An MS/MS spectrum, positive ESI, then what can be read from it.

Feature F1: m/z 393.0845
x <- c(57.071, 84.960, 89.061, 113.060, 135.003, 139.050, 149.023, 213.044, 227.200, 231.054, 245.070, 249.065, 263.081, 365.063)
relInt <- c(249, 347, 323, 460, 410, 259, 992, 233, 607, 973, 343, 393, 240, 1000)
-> By mass alone: 113.060 C6H9O2+, 89.061 C4H9O2+. Commonly read as 89.061 (polyethylene glycol unit), though other structures fit. Eluted at 19.2 min.

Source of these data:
Sample origin: Theonella swinhoei
Mass spectrometer: Q Exactive
Preparation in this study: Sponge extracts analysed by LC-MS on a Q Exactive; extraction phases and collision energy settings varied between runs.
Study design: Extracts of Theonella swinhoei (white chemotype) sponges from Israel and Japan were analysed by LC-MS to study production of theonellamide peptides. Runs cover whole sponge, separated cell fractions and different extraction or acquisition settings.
Project: Theonella swinhoei (white chemotype)
Repository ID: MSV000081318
